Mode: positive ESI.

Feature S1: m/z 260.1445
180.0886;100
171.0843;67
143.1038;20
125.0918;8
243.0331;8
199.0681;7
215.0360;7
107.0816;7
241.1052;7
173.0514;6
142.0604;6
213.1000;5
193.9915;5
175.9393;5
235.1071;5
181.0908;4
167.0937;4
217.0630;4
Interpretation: Ranked ion formulas (unconfirmed): C11H22N3O2S+ (score 0.09, explains 45%). Elutes at 89 s.

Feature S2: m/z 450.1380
303.0854;100 = C16H15O6+
291.0858;25 = C15H15O6+
267.1197;11 = C14H19O5+
255.0840;11 = C12H15O6+
267.1609;11
304.0901;10
236.9996;9
305.0996;9 = C16H17O6+
225.1270;7 = C16H17O+
123.0372;7
211.0984;6
319.0616;6
249.1084;6 = C14H17O4+
408.1273;6 = C19H22NO9+ (loss of C2H2O)
151.0352;5
161.0586;5 = C10H9O2+
137.0837;5
237.0740;5 = C12H13O5+
Interpretation: Ion formula probably C21H24NO10+. (p = 0.66). Elutes at 122 s.

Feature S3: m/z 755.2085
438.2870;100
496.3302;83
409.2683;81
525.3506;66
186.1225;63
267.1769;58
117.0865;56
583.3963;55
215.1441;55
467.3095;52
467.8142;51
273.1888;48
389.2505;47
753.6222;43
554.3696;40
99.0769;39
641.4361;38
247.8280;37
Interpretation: Unassigned. Elutes at 401 s.

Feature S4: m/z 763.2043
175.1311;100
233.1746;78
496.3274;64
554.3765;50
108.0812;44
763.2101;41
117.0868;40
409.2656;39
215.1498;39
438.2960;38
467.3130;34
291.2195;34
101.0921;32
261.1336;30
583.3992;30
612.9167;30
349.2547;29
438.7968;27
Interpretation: Low-mass fragments fit 108.0812 C7H10N+. Elutes at 411 s.

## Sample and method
Sample origin: Homo sapiens
MS platform: maXis
Run details: clinical group: healthy; material: skin
Project: DrugMetabolism
Accession: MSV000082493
